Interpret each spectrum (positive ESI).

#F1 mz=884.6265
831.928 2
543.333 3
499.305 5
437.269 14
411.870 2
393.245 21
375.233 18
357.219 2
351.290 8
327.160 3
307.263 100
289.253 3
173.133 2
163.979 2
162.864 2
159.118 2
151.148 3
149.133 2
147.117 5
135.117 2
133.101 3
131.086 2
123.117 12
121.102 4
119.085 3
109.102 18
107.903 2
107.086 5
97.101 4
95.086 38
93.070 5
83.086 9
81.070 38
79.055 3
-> No confident formula. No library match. Elutes at 6.0 min.

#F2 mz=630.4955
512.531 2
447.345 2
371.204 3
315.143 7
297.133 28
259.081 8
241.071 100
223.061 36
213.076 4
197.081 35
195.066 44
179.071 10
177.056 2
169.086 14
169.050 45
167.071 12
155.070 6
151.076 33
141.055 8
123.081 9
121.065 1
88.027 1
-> C35H68NO8+; most likely C35H64O8 as [M+NH4]+. No structure assigned. (p = 0.82). Elutes at 6.0 min.
Peak assignments: 123.081 C8H11O+ | 141.055 C7H9O3+ | 151.076 C9H11O2+ | 155.070 C8H11O3+ | 167.071 C9H11O3+ | 169.050 C8H9O4+ | 169.086 C9H13O3+ | 179.071 C10H11O3+ | 195.066 C10H11O4+ | 197.081 C10H13O4+ | 223.061 C11H11O5+ | 241.071 C11H13O6+ | 259.081 C11H15O7+ | 297.133 C15H21O6+ | 315.143 C15H23O7+

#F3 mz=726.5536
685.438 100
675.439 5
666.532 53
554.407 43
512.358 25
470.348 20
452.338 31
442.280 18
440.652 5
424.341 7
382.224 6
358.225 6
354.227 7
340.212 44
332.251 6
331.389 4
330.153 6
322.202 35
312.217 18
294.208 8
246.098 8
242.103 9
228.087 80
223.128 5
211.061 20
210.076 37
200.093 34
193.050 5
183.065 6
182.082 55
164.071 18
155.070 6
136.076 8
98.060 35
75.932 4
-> Losses from the precursor: C2H4O2 to 666.532. No confident formula. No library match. Elutes at 6.4 min.

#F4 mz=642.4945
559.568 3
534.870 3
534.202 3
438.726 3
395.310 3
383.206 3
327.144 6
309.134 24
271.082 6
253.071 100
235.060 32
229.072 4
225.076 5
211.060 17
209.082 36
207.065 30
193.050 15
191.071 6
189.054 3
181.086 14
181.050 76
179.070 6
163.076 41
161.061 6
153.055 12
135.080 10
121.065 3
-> Best ion formula, uncertain: C36H68NO8+. The call may need more than this one scan. (p = 0.53). Elutes at 6.6 min.
Peak assignments: 135.080 C9H11O+ | 153.055 C8H9O3+ | 161.061 C10H9O2+ | 163.076 C10H11O2+ | 179.070 C10H11O3+ | 181.050 C9H9O4+ | 181.086 C10H13O3+ | 191.071 C11H11O3+ | 193.050 C10H9O4+ | 207.065 C11H11O4+ | 209.082 C11H13O4+ | 211.060 C10H11O5+ | 225.076 C11H13O5+ | 235.060 C12H11O5+ | 253.071 C12H13O6+ | 271.082 C12H15O7+ | 309.134 C16H21O6+ | 327.144 C16H23O7+

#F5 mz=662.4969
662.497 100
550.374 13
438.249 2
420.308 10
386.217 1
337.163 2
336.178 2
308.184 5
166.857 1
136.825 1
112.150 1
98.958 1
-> Tentative formulas, best first: C37H69NNaO7+ (70% of fragment height). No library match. Elutes at 6.7 min.

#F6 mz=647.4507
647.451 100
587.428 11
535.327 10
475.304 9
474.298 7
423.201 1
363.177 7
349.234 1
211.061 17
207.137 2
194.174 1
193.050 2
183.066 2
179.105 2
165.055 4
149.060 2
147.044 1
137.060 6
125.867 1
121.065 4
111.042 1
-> C36H64NaO8+; most likely C36H64O8 as [M+Na]+. No structure assigned. (p = 0.85). Elutes at 6.9 min.
Peak assignments: 111.042 C4H8NaO2+ | 121.065 C8H9O+ | 137.060 C8H9O2+ | 147.044 C9H7O2+ | 149.060 C9H9O2+ | 165.055 C9H9O3+ | 179.105 C9H16NaO2+ | 183.066 C9H11O4+ | 193.050 C10H9O4+ | 207.137 C11H20NaO2+ | 211.061 C10H11O5+ | 349.234 C19H34NaO4+ | 363.177 C18H28NaO6+ | 423.201 C20H32NaO8+ | 475.304 C26H44NaO6+ (C10H20O2 lost) | 535.327 C28H48NaO8+ (C8H16 lost) | 587.428 C34H60NaO6+ (C2H4O2 lost) | 647.451 precursor

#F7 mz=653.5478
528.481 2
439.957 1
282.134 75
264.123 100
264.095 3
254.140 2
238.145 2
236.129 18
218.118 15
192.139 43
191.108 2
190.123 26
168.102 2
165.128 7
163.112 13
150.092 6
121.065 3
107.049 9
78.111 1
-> Tentative formulas, best first: C38H73N2O6+ (94% of fragment height). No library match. Elutes at 7.3 min.

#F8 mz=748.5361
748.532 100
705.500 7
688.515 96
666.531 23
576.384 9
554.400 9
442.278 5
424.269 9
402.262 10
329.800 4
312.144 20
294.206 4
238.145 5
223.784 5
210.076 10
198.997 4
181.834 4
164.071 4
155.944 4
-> Best ion formula, uncertain: C41H75NNaO9+. (p = 0.68). Elutes at 7.4 min.
Peak assignments: 164.071 C9H10NO2+ | 210.076 C10H12NO4+ | 294.206 C17H28NO3+ | 312.144 C15H22NO6+ | 402.262 C22H37NNaO4+ | 442.278 C21H41NNaO7+ | 748.532 precursor

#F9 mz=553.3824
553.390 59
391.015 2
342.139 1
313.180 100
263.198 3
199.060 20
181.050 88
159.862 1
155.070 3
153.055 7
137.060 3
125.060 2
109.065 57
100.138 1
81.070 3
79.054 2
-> No confident formula. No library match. Elutes at 7.9 min.

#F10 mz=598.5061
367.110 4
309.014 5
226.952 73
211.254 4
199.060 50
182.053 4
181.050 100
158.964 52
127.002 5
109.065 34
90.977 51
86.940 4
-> Likely inorganic or metal-containing ion. (p = 0.80). Elutes at 7.9 min.

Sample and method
MS platform: Q-Exactive
Study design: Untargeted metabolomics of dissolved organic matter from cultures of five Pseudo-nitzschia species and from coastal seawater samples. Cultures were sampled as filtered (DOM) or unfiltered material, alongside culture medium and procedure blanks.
Sample metadata: run type: blank
Study: Pseudonitzschia Metabolomes
Tags: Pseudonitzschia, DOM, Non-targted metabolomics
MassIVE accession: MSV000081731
